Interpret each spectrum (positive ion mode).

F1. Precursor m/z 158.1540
m/z 88.0761 intensiteit 14; m/z 95.0859 intensiteit 7; m/z 97.0653 intensiteit 10; m/z 102.0917 intensiteit 345 <C5H12NO+ (loss of C4H8)>; m/z 103.0949 intensiteit 21; m/z 116.1071 intensiteit 11; m/z 125.0027 intensiteit 10; m/z 128.9508 intensiteit 11; m/z 131.0857 intensiteit 9; m/z 158.1539 intensiteit 999 <C9H20NO+ precursor>
Result: Ion C9H20NO+, likely [M+H]+ of C9H19NO; structure open. A better scan would help confirm this. Observed at 4.0 min.
Structure candidates for C9H19NO [M+H]+, most likely first: N-(2-methylpropyl)pentanamide, CCCCC(=O)NCC(C)C, p=5%; N,N-dibutylformamide, CCCCN(C=O)CCCC, p=3%; 3-methyl-N-(2-methylpropyl)butanamide, CC(C)CNC(=O)CC(C)C, p=3%; none of these, p=89%

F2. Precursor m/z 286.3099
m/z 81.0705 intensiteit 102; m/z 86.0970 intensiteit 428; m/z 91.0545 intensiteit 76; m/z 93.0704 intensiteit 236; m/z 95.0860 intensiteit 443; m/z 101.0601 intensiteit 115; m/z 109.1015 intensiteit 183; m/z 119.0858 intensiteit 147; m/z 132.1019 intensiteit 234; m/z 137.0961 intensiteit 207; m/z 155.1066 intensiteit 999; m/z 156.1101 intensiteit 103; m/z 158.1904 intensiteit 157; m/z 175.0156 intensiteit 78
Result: Small ions: 158.1904 C10H24N+, 86.0970 C5H12N+, 81.0705 C6H9+. Possible markers: 86.0970 (leucine or isoleucine immonium). Observed at 4.1 min.

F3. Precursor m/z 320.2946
m/z 91.0547 intensiteit 445 <C7H7+>; m/z 92.0581 intensiteit 38; m/z 93.0704 intensiteit 31 <C7H9+>; m/z 95.0861 intensiteit 40 <C7H11+>; m/z 100.1125 intensiteit 77 <C6H14N+>; m/z 105.0703 intensiteit 29 <C8H9+>; m/z 107.0858 intensiteit 29 <C8H11+>; m/z 109.1017 intensiteit 29 <C8H13+>; m/z 146.9819 intensiteit 30; m/z 212.2372 intensiteit 30 <C14H30N+>; m/z 228.2322 intensiteit 244 <C14H30NO+ (loss of C7H8)>; m/z 229.2360 intensiteit 41; m/z 303.1998 intensiteit 29; m/z 320.2947 intensiteit 999 <C21H38NO+ precursor>
Result: Best ion formula, uncertain: C21H38NO+. Observed at 4.0 min.

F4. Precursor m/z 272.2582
m/z 81.0704 intensiteit 7; m/z 87.0446 intensiteit 184 <C4H7O2+>; m/z 88.0479 intensiteit 8; m/z 93.0704 intensiteit 7; m/z 95.0861 intensiteit 11 <C7H11+>; m/z 107.0858 intensiteit 8 <C8H11+>; m/z 109.1014 intensiteit 7; m/z 114.0915 intensiteit 12 <C6H12NO+>; m/z 132.1019 intensiteit 11 <C6H14NO2+>; m/z 141.0909 intensiteit 6; m/z 186.2216 intensiteit 185 <C12H28N+ (loss of C4H6O2)>; m/z 187.2249 intensiteit 29; m/z 188.1282 intensiteit 6; m/z 272.2582 intensiteit 999 <C16H34NO2+ precursor>
Result: [M]+ of C16H34NO2; probably 3-carboxypropyl-decyl-dimethylazanium, CCCCCCCCCC[N+](C)(C)CCCC(=O)O or a near isomer. Class: Fatty Acyls. Observed at 4.0 min.
Structure candidates for C16H34NO2 [M]+, most likely first: 3-carboxypropyl-decyl-dimethylazanium, CCCCCCCCCC[N+](C)(C)CCCC(=O)O, p=76%; none of these, p=24%

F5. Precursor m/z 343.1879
m/z 83.0861 intensiteit 458 <C6H11+>; m/z 84.0895 intensiteit 41; m/z 89.0603 intensiteit 117 <C4H9O2+>; m/z 98.9846 intensiteit 920 <H4O4P+>; m/z 101.0965 intensiteit 557 <C6H13O+>; m/z 102.0999 intensiteit 50; m/z 125.0000 intensiteit 310 <C2H6O4P+>; m/z 143.0104 intensiteit 829 <C2H8O5P+>; m/z 169.0259 intensiteit 70 <C4H10O5P+>; m/z 187.0368 intensiteit 97 <C4H12O6P+>; m/z 199.0729 intensiteit 301 <C6H16O5P+>; m/z 243.0991 intensiteit 999 <C8H20O6P+>; m/z 244.1023 intensiteit 119; m/z 343.1877 intensiteit 180 <C14H32O7P+ precursor>
Result: [M+H]+ of C14H31O7P; best candidate, uncertain: bis(2-butoxyethyl) 2-hydroxyethyl phosphate, CCCCOCCOP(=O)(OCCO)OCCOCCCC. Observed at 4.1 min.
Structure candidates for C14H31O7P [M+H]+, most likely first: bis(2-butoxyethyl) 2-hydroxyethyl phosphate, CCCCOCCOP(=O)(OCCO)OCCOCCCC, p=63%; CCCCOCCOCCOP(=O)(O)OCCOCCCC (in silico), p=5%; none of these, p=32%

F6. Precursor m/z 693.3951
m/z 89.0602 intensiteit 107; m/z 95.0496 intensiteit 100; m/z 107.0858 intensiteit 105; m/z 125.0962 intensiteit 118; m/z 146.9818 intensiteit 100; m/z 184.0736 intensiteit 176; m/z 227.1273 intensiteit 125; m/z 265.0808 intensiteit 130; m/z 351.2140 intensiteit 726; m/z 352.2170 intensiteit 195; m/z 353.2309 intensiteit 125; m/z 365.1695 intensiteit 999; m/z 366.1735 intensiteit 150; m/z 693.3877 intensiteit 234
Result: Small ions: 125.0962 C8H13O+, 107.0858 C8H11+, 95.0496 C6H7O+, 89.0602 C4H9O2+. Observed at 4.1 min.

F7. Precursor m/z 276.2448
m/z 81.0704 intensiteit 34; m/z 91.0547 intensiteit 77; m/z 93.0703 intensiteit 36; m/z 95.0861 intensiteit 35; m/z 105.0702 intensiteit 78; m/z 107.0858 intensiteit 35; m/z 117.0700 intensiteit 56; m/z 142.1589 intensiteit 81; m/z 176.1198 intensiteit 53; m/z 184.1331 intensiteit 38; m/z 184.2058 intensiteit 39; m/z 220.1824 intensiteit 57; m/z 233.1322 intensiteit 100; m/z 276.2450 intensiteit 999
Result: Losses from the precursor: C4H8 to 220.1824. Small ions: 142.1589 C9H20N+, 117.0700 C9H9+, 107.0858 C8H11+, 105.0702 C8H9+, 95.0861 C7H11+, 93.0703 C7H9+, 91.0547 C7H7+, 81.0704 C6H9+. Possible markers: 91.0547 (benzyl or tropylium). Observed at 4.1 min.

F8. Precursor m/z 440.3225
m/z 81.0705 intensiteit 102 <C6H9+>; m/z 89.0604 intensiteit 101 <C4H9O2+>; m/z 95.0496 intensiteit 100 <C6H7O+>; m/z 95.0860 intensiteit 100 <C7H11+>; m/z 97.0653 intensiteit 207 <C6H9O+>; m/z 99.0445 intensiteit 178 <C5H7O2+>; m/z 107.0860 intensiteit 127 <C8H11+>; m/z 109.0653 intensiteit 122 <C7H9O+>; m/z 115.0757 intensiteit 999 <C6H11O2+>; m/z 117.0913 intensiteit 508 <C6H13O2+>; m/z 123.0806 intensiteit 110 <C8H11O+>; m/z 125.0962 intensiteit 102 <C8H13O+>; m/z 135.0804 intensiteit 108 <C9H11O+>; m/z 175.1330 intensiteit 192 <C9H19O3+>
Result: Ion C21H46NO8+, likely [M+NH4]+ of C21H42O8; structure open. Observed at 3.7 min.

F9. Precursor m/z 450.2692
m/z 97.1016 intensiteit 287 <C7H13+>; m/z 99.0445 intensiteit 84 <C5H7O2+>; m/z 107.0858 intensiteit 111 <C8H11+>; m/z 125.0962 intensiteit 457 <C8H13O+>; m/z 171.1016 intensiteit 104 <C9H15O3+>; m/z 189.1120 intensiteit 505 <C9H17O4+>; m/z 227.1276 intensiteit 999 <C12H19O4+>; m/z 228.1309 intensiteit 154; m/z 245.1380 intensiteit 467 <C12H21O5+>; m/z 246.1415 intensiteit 80; m/z 351.2142 intensiteit 76; m/z 397.2219 intensiteit 209 <C21H33O7+ (loss of 2 H2O + NH3)>; m/z 415.2322 intensiteit 655 <C21H35O8+ (loss of H2O + NH3)>; m/z 416.2357 intensiteit 194
Result: Best ion formula, uncertain: C21H40NO9+. Observed at 4.1 min.

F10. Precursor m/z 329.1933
m/z 81.0704 intensiteit 69 <C6H9+>; m/z 93.0704 intensiteit 59 <C7H9+>; m/z 95.0859 intensiteit 68 <C7H11+>; m/z 97.1016 intensiteit 48 <C7H13+>; m/z 99.0808 intensiteit 58 <C6H11O+>; m/z 107.0859 intensiteit 53 <C8H11+>; m/z 109.1015 intensiteit 75 <C8H13+>; m/z 121.1013 intensiteit 50 <C9H13+>; m/z 125.0963 intensiteit 56 <C8H13O+>; m/z 139.1117 intensiteit 65 <C9H15O+>; m/z 157.1222 intensiteit 79 <C9H17O2+>; m/z 293.2106 intensiteit 135; m/z 295.2308 intensiteit 46; m/z 329.1932 intensiteit 999 <C13H25N6O4+ precursor>
Result: Best ion formula, uncertain: C13H25N6O4+. The call may need more than this one scan. Observed at 4.1 min.
Structure candidates for C13H24N6O4 [M+H]+, most likely first: H-Gly-Pro-Arg-OH, NCC(=O)N1CCCC1C(=O)NC(CCCN=C(N)N)C(=O)O, p=15%; none of these, p=85%

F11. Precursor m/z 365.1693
m/z 99.0443 intensiteit 9; m/z 141.0885 intensiteit 22 <C6H14NaO2+>; m/z 146.9817 intensiteit 340 <C2H5NaO4P+>; m/z 147.9851 intensiteit 9; m/z 164.9923 intensiteit 58 <C2H7NaO5P+>; m/z 203.0443 intensiteit 28 <C6H13NaO4P+>; m/z 221.0547 intensiteit 21 <C6H15NaO5P+>; m/z 247.0704 intensiteit 190 <C8H17NaO5P+>; m/z 248.0742 intensiteit 21; m/z 265.0809 intensiteit 311 <C8H19NaO6P+>; m/z 266.0842 intensiteit 34; m/z 321.1432 intensiteit 38 <C12H27NaO6P+ (loss of C2H4O)>; m/z 365.1695 intensiteit 999 <C14H31NaO7P+ precursor>
Result: Likely bis(2-butoxyethyl) 2-hydroxyethyl phosphate, CCCCOCCOP(=O)(OCCO)OCCOCCCC (C14H31O7P, [M+Na]+). Class: Organic phosphoric acids and derivatives. Observed at 4.1 min.
Structure candidates for C14H31O7P [M+Na]+, most likely first: bis(2-butoxyethyl) 2-hydroxyethyl phosphate, CCCCOCCOP(=O)(OCCO)OCCOCCCC, p=74%; none of these, p=26%

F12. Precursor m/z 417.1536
m/z 83.0861 intensiteit 190 <C6H11+>; m/z 125.0962 intensiteit 249 <C8H13O+>; m/z 167.0702 intensiteit 999 <C9H11O3+>; m/z 173.0597 intensiteit 193 <C11H9O2+>; m/z 175.0966 intensiteit 242 <C8H15O4+>; m/z 181.0494 intensiteit 534 <C9H9O4+>; m/z 189.1120 intensiteit 255 <C9H17O4+>; m/z 191.0702 intensiteit 267 <C11H11O3+>; m/z 213.1119 intensiteit 277 <C11H17O4+>; m/z 227.1276 intensiteit 335 <C12H19O4+>; m/z 231.1224 intensiteit 284 <C11H19O5+>; m/z 245.1382 intensiteit 326; m/z 286.1293 intensiteit 166; m/z 401.2164 intensiteit 209
Result: Best ion formula, uncertain: C22H25O8+. Observed at 3.8 min.

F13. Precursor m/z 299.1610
m/z 81.0704 intensiteit 182 <C6H9+>; m/z 83.0860 intensiteit 339 <C6H11+>; m/z 93.0704 intensiteit 157 <C7H9+>; m/z 95.0859 intensiteit 214 <C7H11+>; m/z 98.9846 intensiteit 207 <H4O4P+>; m/z 99.0443 intensiteit 174 <C5H7O2+>; m/z 101.0965 intensiteit 491 <C6H13O+>; m/z 107.0858 intensiteit 152 <C8H11+>; m/z 125.0961 intensiteit 265 <C8H13O+>; m/z 143.0105 intensiteit 162 <C2H8O5P+>; m/z 181.0672 intensiteit 217; m/z 199.0730 intensiteit 999 <C6H16O5P+>; m/z 213.0910 intensiteit 164; m/z 241.0855 intensiteit 259
Result: [M+H]+ of C12H27O6P; best candidate, uncertain: Bis(2-butoxyethyl) hydrogen phosphate, CCCCOCCOP(=O)(O)OCCOCCCC. Observed at 3.8 min.
Structure candidates for C12H27O6P [M+H]+, most likely first: Bis(2-butoxyethyl) hydrogen phosphate, CCCCOCCOP(=O)(O)OCCOCCCC, p=57%; none of these, p=43%

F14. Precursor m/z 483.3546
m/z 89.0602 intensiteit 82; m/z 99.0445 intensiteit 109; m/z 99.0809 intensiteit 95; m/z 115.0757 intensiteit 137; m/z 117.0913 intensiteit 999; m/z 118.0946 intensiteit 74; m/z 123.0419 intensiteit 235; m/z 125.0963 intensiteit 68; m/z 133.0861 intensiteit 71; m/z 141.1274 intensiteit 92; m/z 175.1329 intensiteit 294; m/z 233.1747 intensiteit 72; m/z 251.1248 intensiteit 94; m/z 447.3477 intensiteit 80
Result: Small ions: 141.1274 C9H17O+, 125.0963 C8H13O+, 117.0913 C6H13O2+, 115.0757 C6H11O2+, 99.0809 C6H11O+, 99.0445 C5H7O2+, 89.0602 C4H9O2+. Candidate ion formulas, none certain: C24H51O9+ 0.10. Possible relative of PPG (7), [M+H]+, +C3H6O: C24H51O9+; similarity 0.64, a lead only. Observed at 3.9 min.

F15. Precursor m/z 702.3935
m/z 83.0860 intensiteit 101 <C6H11+>; m/z 89.0602 intensiteit 97 <C4H9O2+>; m/z 95.0859 intensiteit 65 <C7H11+>; m/z 98.9847 intensiteit 109 <H4O4P+>; m/z 101.0964 intensiteit 138 <C6H13O+>; m/z 125.0963 intensiteit 66 <C8H13O+>; m/z 143.0104 intensiteit 205 <C2H8O5P+>; m/z 199.0729 intensiteit 80 <C6H16O5P+>; m/z 243.0991 intensiteit 616 <C8H20O6P+>; m/z 244.1034 intensiteit 61; m/z 343.1877 intensiteit 999 <C14H32O7P+>; m/z 344.1909 intensiteit 210; m/z 361.2049 intensiteit 60 <C18H35O3P2+>; m/z 365.1705 intensiteit 137
Result: [2M+NH4]+ of C14H31O7P; best candidate, uncertain: bis(2-butoxyethyl) 2-hydroxyethyl phosphate, CCCCOCCOP(=O)(OCCO)OCCOCCCC. Another ion of the same compound would help confirm this. Observed at 4.1 min.

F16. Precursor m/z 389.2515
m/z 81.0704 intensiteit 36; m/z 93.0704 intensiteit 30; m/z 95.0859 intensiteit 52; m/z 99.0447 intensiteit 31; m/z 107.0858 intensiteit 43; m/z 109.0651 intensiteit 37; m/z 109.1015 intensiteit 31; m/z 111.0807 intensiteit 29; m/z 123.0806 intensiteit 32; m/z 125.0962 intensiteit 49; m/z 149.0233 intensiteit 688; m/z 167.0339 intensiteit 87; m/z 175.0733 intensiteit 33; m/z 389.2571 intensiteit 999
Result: Small ions: 125.0962 C8H13O+, 109.0651 C7H9O+, 107.0858 C8H11+, 95.0859 C7H11+, 81.0704 C6H9+. Observed at 4.0 min.

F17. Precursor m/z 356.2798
m/z 81.0705 intensiteit 130 <C6H9+>; m/z 83.0861 intensiteit 45 <C6H11+>; m/z 84.0813 intensiteit 65 <C5H10N+>; m/z 95.0860 intensiteit 158 <C7H11+>; m/z 107.0859 intensiteit 52 <C8H11+>; m/z 109.1015 intensiteit 52 <C8H13+>; m/z 115.0756 intensiteit 205 <C6H11O2+>; m/z 123.1170 intensiteit 242 <C9H15+>; m/z 125.0962 intensiteit 60 <C8H13O+>; m/z 137.0599 intensiteit 55 <C8H9O2+>; m/z 140.1433 intensiteit 126 <C9H18N+>; m/z 169.0860 intensiteit 46 <C9H13O3+>; m/z 307.0964 intensiteit 69; m/z 356.2795 intensiteit 999 <C20H38NO4+ precursor>
Result: Ion C20H38NO4+, likely [M+H]+ of C20H37NO4; structure open. Class: Fatty Acyls. A better scan would help confirm this. Observed at 3.9 min.
Structure candidates for C20H37NO4 [M+H]+, most likely first: COC(=O)CCCCCCCCC(=O)OC1CC(C)(C)NC(C)(C)C1 (in silico), p=18%; none of these, p=82%

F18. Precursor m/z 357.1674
m/z 83.0861 intensiteit 723 <C6H11+>; m/z 84.0894 intensiteit 55; m/z 98.9846 intensiteit 192 <H4O4P+>; m/z 101.0965 intensiteit 948 <C6H13O+>; m/z 102.0998 intensiteit 79; m/z 125.0000 intensiteit 118 <C2H6O4P+>; m/z 138.9791 intensiteit 283 <C2H4O5P+>; m/z 156.9897 intensiteit 598 <C2H6O6P+>; m/z 160.0967 intensiteit 206; m/z 183.0053 intensiteit 386 <C4H8O6P+>; m/z 201.0157 intensiteit 175 <C4H10O7P+>; m/z 257.0783 intensiteit 999 <C8H18O7P+>; m/z 258.0821 intensiteit 111; m/z 357.1668 intensiteit 87 <C14H30O8P+ precursor>
Result: Ion C14H30O8P+, likely [M+H]+ of C14H29O8P; structure open. Observed at 4.2 min.

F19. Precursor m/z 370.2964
m/z 81.0704 intensiteit 102 <C6H9+>; m/z 95.0860 intensiteit 46 <C7H11+>; m/z 98.0968 intensiteit 49 <C6H12N+>; m/z 107.0858 intensiteit 23 <C8H11+>; m/z 109.1015 intensiteit 29 <C8H13+>; m/z 121.1014 intensiteit 23 <C9H13+>; m/z 123.0807 intensiteit 25 <C8H11O+>; m/z 123.1170 intensiteit 228 <C9H15+>; m/z 125.0961 intensiteit 29 <C8H13O+>; m/z 154.1589 intensiteit 30 <C10H20N+>; m/z 165.0909 intensiteit 33 <C10H13O2+>; m/z 183.1015 intensiteit 24 <C10H15O3+>; m/z 217.1432 intensiteit 27 <C11H21O4+>; m/z 370.2950 intensiteit 999 <C21H40NO4+ precursor>
Result: Best ion formula, uncertain: C21H40NO4+. Observed at 3.9 min.

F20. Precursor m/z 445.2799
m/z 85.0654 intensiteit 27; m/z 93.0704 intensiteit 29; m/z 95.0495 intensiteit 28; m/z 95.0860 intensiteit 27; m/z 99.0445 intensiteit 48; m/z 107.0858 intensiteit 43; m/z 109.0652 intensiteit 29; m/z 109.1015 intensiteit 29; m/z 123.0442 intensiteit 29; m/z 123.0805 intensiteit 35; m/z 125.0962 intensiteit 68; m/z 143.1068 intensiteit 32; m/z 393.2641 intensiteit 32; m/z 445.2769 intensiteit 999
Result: Candidate ion formulas, none certain: C23H41O8+ 0.81. The first would be C23H40O8 as [M+H]+. Under C23H41O8+: main product ions: 143.1068 C8H15O2+, 125.0962 C8H13O+, 123.0805 C8H11O+, 123.0442 C7H7O2+, 109.1015 C8H13+, 109.0652 C7H9O+, 107.0858 C8H11+, 99.0445 C5H7O2+, 95.0860 C7H11+, 95.0495 C6H7O+, 93.0704 C7H9+, 85.0654 C5H9O+. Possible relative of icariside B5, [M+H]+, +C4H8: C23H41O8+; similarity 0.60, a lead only. Observed at 3.7 min.

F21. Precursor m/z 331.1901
m/z 81.0704 intensiteit 59 <C6H9+>; m/z 95.0859 intensiteit 60 <C7H11+>; m/z 137.0597 intensiteit 155 <C8H9O2+>; m/z 145.0646 intensiteit 71 <C10H9O+>; m/z 167.0702 intensiteit 160 <C9H11O3+>; m/z 171.0802 intensiteit 66 <C12H11O+>; m/z 203.1065 intensiteit 999 <C13H15O2+>; m/z 204.1099 intensiteit 166; m/z 215.1065 intensiteit 79 <C14H15O2+>; m/z 227.1427 intensiteit 67 <C16H19O+>; m/z 269.1903 intensiteit 59 <C19H25O+ (loss of CH2O3)>; m/z 285.1841 intensiteit 72 <C19H25O2+ (loss of CH2O2)>; m/z 313.1803 intensiteit 61 <C20H25O3+ (loss of H2O)>; m/z 331.1900 intensiteit 893 <C20H27O4+ precursor>
Result: [M+H]+ of C20H26O4; best candidate, uncertain: 15-Hydroxy-7-oxodehydroabietic acid, CC(C)(O)c1ccc2c(c1)C(=O)CC1C(C)(C(=O)O)CCCC21C. Observed at 4.0 min.
Structure candidates for C20H26O4 [M+H]+, most likely first: 15-Hydroxy-7-oxodehydroabietic acid, CC(C)(O)c1ccc2c(c1)C(=O)CC1C(C)(C(=O)O)CCCC21C, p=53%; none of these, p=47%

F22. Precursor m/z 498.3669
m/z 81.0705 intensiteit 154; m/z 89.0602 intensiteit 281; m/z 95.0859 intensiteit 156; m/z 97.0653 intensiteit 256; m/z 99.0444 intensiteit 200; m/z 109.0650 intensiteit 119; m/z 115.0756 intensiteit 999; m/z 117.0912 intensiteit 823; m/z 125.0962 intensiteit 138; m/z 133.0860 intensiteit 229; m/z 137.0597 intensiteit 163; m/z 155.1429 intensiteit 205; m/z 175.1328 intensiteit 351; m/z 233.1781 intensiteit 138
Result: Small ions: 125.0962 C8H13O+, 117.0912 C6H13O2+, 115.0756 C6H11O2+, 109.0650 C7H9O+, 99.0444 C5H7O2+, 97.0653 C6H9O+, 95.0859 C7H11+, 89.0602 C4H9O2+, 81.0705 C6H9+. Possible markers: 89.0602 (polyethylene glycol unit). Observed at 4.0 min.

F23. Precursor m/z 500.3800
m/z 89.0602 intensiteit 58 <C4H9O2+ from *COC(C)CO>; m/z 99.0445 intensiteit 56 <C5H7O2+>; m/z 99.0809 intensiteit 62 <C6H11O+>; m/z 101.0965 intensiteit 38; m/z 115.0757 intensiteit 119 <C6H11O2+>; m/z 117.0913 intensiteit 999 <C6H13O2+>; m/z 118.0945 intensiteit 77; m/z 133.0861 intensiteit 43; m/z 175.1329 intensiteit 432 <C9H19O3+>; m/z 176.1362 intensiteit 49; m/z 233.1746 intensiteit 146 <C12H25O4+>; m/z 291.2171 intensiteit 40; m/z 447.3468 intensiteit 48; m/z 483.3539 intensiteit 60 <C24H51O9+ (loss of NH3)>
Result: Likely PPG (8), CC(O)COC(C)COC(C)COC(C)COC(C)COC(C)COC(C)COC(C)CO (C24H50O9, [M+NH4]+). Class: Organooxygen compounds. Observed at 3.9 min.
Structure candidates for C24H50O9 [M+NH4]+, most likely first: PPG (8), CC(O)COC(C)COC(C)COC(C)COC(C)COC(C)COC(C)COC(C)CO, p=75%; OCCCOCCCOCCCOCCCOCCCOCCCOCCCOCCCO, p=5%; CC(O)COC(C)COC(C)COC(C)COCC(C)OCC(C)OCC(C)OCC(C)O, p=4%; none of these, p=16%

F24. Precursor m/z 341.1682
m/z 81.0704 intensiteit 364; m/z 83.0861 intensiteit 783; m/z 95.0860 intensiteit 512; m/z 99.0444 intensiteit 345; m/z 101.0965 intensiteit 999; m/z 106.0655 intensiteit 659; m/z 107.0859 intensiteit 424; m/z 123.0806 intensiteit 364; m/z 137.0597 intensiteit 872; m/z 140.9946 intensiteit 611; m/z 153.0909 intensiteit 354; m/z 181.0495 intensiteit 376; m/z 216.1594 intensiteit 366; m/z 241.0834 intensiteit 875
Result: Small ions: 123.0806 C8H11O+, 107.0859 C8H11+, 106.0655 C7H8N+, 101.0965 C6H13O+, 99.0444 C5H7O2+, 95.0860 C7H11+, 83.0861 C6H11+, 81.0704 C6H9+. Observed at 3.9 min.

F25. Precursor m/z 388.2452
m/z 83.0861 intensiteit 205 <C6H11+>; m/z 89.0602 intensiteit 58 <C4H9O2+>; m/z 98.9846 intensiteit 276 <H4O4P+>; m/z 101.0965 intensiteit 253 <C6H13O+>; m/z 125.0000 intensiteit 133 <C2H6O4P+>; m/z 143.0104 intensiteit 391 <C2H8O5P+>; m/z 169.0259 intensiteit 38; m/z 187.0365 intensiteit 46 <C4H12O6P+>; m/z 199.0729 intensiteit 168 <C6H16O5P+>; m/z 243.0991 intensiteit 999 <C8H20O6P+>; m/z 244.1024 intensiteit 108; m/z 299.1615 intensiteit 41 <C12H28O6P+ (loss of C4H11NO)>; m/z 343.1878 intensiteit 670 <C14H32O7P+ (loss of C2H7N)>; m/z 344.1911 intensiteit 132
Result: Ion C16H39NO7P+, likely [M+NH4]+ of C16H35O7P; structure open. Observed at 4.1 min.
Structure candidates for C16H35O7P [M+NH4]+, most likely first: CCCCOCCOP(=O)(OCCOCC)OCCOCCCC (in silico), p=10%; none of these, p=90%

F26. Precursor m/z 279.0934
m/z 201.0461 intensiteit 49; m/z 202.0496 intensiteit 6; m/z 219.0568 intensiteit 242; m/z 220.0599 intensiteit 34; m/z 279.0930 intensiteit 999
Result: Best ion formula, uncertain: C18H16OP+. Observed at 4.2 min.

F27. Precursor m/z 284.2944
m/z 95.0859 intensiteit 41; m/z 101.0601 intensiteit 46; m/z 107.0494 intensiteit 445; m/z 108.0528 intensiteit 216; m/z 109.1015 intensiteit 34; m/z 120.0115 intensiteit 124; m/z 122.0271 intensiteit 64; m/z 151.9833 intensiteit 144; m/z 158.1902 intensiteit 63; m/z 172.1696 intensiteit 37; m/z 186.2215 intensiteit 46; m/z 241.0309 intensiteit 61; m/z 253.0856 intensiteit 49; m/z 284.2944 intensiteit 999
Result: Small ions: 158.1902 C10H24N+. Observed at 4.0 min.

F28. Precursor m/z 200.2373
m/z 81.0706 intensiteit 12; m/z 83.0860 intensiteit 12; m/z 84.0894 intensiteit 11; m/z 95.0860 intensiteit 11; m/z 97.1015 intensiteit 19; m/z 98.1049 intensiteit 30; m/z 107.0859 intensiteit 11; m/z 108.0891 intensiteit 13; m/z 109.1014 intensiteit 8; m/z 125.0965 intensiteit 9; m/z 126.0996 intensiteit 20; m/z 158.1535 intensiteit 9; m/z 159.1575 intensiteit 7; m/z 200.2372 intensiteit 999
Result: Best ion formula, uncertain: C13H30N+. The call may need more than this one scan. Observed at 4.0 min.

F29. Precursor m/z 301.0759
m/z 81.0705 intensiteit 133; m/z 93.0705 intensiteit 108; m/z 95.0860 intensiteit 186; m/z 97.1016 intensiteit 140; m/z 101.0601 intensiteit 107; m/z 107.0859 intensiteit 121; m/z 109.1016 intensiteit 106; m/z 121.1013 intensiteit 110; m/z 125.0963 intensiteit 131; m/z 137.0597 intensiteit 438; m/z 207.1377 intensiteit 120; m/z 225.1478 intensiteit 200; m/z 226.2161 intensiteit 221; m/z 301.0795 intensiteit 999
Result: Small ions: 125.0963 C8H13O+, 121.1013 C9H13+, 109.1016 C8H13+, 107.0859 C8H11+, 101.0601 C5H9O2+, 97.1016 C7H13+, 95.0860 C7H11+, 93.0705 C7H9+, 81.0705 C6H9+. Observed at 4.2 min.

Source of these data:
Species named by the depositors: Homo sapiens
Instrument: Q Exactive
Preparation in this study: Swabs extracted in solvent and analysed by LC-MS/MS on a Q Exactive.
Area: passenger
Material: car surface swab
Project: MS Group 3 through 3
